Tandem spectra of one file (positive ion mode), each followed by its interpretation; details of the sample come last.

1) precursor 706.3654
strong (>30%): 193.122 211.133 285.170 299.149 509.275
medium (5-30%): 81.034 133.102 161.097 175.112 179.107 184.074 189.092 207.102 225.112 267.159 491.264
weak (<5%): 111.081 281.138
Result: Main product ions: 509.275 C27H41O9+, 299.149 C15H23O6+, 285.170 C15H25O5+, 267.159 C15H23O4+, 211.133 C12H19O3+, 193.122 C12H17O2+. A weak lead: MGDG 24:5;O5, C33H52O15, [M+NH4]+. It comes off at 6.0 min.

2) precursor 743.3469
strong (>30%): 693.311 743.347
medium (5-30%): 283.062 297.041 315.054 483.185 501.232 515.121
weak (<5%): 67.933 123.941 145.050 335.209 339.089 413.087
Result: Fragments: 339.089 C10H20NaO11+, 315.054 C7H16NaO12+, 297.041 C16H9O6+. Ion formula probably C34H56NaO16+. It comes off at 6.0 min.

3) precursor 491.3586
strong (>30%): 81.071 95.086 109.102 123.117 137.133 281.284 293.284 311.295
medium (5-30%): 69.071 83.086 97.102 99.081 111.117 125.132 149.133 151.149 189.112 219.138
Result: Tentative formulas, best first: C26H51O8+ 0.74; C27H47N4O4+ 0.08. The first would be C26H50O8 as [M+H]+. If C26H51O8+: main product ions: 293.284 C20H37O+, 281.284 C19H37O+. Mass differences fit C6H12O6 to 311.295. It comes off at 5.7 min.

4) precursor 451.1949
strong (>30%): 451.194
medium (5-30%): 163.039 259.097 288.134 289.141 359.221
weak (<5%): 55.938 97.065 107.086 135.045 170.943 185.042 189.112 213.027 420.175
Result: Ion formula probably C21H32NaO9+. This scan alone may not settle the call. It comes off at 6.1 min.

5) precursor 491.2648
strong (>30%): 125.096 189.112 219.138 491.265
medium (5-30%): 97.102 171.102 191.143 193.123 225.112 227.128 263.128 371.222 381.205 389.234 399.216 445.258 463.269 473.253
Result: Fragment formulas: 219.138 C14H19O2+, 189.112 C9H17O4+, 125.096 C8H13O+. Ion formula probably C27H39O8+. It comes off at 6.0 min.

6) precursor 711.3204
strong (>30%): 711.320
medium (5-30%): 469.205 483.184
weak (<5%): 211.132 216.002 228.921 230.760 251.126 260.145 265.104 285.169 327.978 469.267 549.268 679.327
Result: A weak lead: MGDG 24:5;O5, C33H52O15, [M+Na]+. This ion alone may not settle the call. It comes off at 6.0 min.

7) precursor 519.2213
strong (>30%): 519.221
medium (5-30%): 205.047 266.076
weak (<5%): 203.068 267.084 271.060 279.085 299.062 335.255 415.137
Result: Ion formula probably C25H36NaO10+. This scan alone may not settle the call. It comes off at 5.9 min.

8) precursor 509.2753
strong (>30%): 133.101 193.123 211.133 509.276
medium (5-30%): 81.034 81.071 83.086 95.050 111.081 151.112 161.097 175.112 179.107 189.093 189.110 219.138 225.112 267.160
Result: Peaks explained: 225.112 C12H17O4+, 211.133 C12H19O3+, 193.123 C12H17O2+, 161.097 C11H13O+, 133.101 C10H13+, 81.034 C5H5O+. Ion formula probably C27H41O9+. It comes off at 6.0 min.

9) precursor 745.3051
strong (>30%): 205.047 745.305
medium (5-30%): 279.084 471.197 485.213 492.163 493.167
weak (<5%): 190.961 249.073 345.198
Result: Ion formula probably C36H50NaO15+. This scan alone may not settle the call. It comes off at 6.1 min.

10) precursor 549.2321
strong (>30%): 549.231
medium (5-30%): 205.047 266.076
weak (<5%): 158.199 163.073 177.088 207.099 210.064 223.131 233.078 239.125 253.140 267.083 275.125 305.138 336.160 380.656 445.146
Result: Peaks explained: 233.078 C11H14NaO4+, 207.099 C10H16NaO3+, 205.047 C9H10NaO4+. Ion formula probably C26H38NaO11+. It comes off at 5.8 min.

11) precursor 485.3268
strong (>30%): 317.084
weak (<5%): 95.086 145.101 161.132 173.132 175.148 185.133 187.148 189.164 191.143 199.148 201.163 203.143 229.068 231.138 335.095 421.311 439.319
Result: Ion formula probably C30H45O5+. It comes off at 5.5 min.

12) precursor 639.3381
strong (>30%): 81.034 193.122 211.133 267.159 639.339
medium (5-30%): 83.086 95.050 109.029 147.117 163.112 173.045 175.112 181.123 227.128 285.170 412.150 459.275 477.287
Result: Ion formula probably C33H51O12+. This ion alone may not settle the call. It comes off at 5.5 min.

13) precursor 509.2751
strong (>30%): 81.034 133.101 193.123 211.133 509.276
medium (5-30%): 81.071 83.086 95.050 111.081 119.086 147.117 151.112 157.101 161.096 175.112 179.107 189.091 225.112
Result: Main product ions: 211.133 C12H19O3+, 193.123 C12H17O2+, 133.101 C10H13+, 81.034 C5H5O+. Ion formula probably C27H41O9+. It comes off at 5.6 min.

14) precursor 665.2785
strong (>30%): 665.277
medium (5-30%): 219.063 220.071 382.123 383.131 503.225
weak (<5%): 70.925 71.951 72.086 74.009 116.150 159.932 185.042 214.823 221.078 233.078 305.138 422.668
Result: Assigned ions: 503.225 C25H36NaO9+, 383.131 C16H24NaO9+, 219.063 C10H12NaO4+. Ion formula probably C31H46NaO14+. It comes off at 5.5 min.

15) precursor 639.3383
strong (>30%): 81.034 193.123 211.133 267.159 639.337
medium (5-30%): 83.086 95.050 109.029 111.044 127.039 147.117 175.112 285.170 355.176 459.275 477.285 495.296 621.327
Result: Ion formula probably C31H52NaO12+. This scan alone may not settle the call. It comes off at 5.9 min.

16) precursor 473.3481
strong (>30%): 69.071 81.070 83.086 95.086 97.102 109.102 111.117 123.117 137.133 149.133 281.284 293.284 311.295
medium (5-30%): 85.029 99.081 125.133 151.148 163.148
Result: Ion formula probably C26H49O7+. This ion alone may not settle the call. It comes off at 5.7 min.

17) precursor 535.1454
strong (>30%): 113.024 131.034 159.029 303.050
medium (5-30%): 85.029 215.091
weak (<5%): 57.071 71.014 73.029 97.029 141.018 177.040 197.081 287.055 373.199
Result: Assigned ions: 303.050 C15H11O7+, 215.091 C10H15O5+, 159.029 C6H7O5+, 131.034 C5H7O4+, 113.024 C5H5O3+, 85.029 C4H5O2+. [M+H]+ of C25H26O13; a weak lead is Parthenosin, CCCCOC(=O)C1OC(Oc2c(-c3ccc(O)c(O)c3)oc3cc(O)cc(O)c3c2=O)C(O)C(O)C1O or something close to it. It comes off at 5.7 min.
Structure candidates for C25H26O13 [M+H]+, most likely first: Parthenosin, CCCCOC(=O)C1OC(Oc2c(-c3ccc(O)c(O)c3)oc3cc(O)cc(O)c3c2=O)C(O)C(O)C1O (68%); CCCCOC1OC(C(=O)Oc2c(-c3ccc(O)c(O)c3)oc3cc(O)cc(O)c3c2=O)C(O)C(O)C1O (6%); not listed (26%)

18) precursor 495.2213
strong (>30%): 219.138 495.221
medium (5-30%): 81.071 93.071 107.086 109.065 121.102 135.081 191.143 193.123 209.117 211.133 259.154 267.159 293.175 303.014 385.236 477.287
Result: Ion formula probably C23H36NaO10+. This scan alone may not settle the call. It comes off at 6.0 min.

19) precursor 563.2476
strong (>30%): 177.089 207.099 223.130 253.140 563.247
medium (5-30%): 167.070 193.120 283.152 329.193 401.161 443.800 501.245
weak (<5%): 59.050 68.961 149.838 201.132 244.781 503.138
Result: Ion formula probably C27H40NaO11+. This scan alone may not settle the call. It comes off at 5.7 min.

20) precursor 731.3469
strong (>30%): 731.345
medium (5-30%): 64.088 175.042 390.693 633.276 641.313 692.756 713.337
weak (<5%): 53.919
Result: Ion formula probably C35H55O16+. This ion alone may not settle the call. It comes off at 5.9 min.

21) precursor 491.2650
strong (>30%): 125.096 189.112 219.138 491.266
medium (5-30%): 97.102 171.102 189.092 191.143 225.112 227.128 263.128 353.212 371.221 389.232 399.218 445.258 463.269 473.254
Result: Fragment formulas: 227.128 C12H19O4+, 219.138 C14H19O2+, 189.112 C9H17O4+, 125.096 C8H13O+. Ion formula probably C27H39O8+. It comes off at 5.6 min.

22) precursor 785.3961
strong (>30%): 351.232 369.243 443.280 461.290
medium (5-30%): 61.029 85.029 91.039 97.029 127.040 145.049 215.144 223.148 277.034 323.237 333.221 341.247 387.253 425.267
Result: Fragment formulas: 461.290 C27H41O6+, 443.280 C27H39O5+, 369.243 C24H33O3+, 351.232 C24H31O2+. Ion formula probably C39H61O16+. It comes off at 6.0 min.

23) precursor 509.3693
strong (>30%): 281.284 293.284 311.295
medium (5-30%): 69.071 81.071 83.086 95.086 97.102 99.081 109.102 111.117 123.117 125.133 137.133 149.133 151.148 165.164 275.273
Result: Tentative formulas, best first: C26H53O9+ 0.70; C27H49N4O5+ 0.10. The first would be C26H52O9 as [M+H]+. If C26H53O9+: fragments: 311.295 C20H39O2+, 281.284 C19H37O+. It comes off at 5.7 min.

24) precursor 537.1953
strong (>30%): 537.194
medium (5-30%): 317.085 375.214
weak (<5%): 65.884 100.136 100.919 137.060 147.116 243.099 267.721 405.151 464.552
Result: Ion formula probably C24H34NaO12+. This ion alone may not settle the call. It comes off at 5.8 min.

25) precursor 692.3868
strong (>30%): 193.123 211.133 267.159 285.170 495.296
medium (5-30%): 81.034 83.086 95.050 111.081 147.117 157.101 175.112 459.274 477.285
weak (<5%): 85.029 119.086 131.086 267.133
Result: Fragment formulas: 285.170 C15H25O5+, 211.133 C12H19O3+, 193.123 C12H17O2+. Probably MGDG 24:4;O4, C33H54O14, as [M+NH4]+. It comes off at 5.9 min.

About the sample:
Sample origin: Quercus velutina
Acquired on: Orbitrap Fusion
Material: leaf
Setting: botanical garden, adult live plants
Data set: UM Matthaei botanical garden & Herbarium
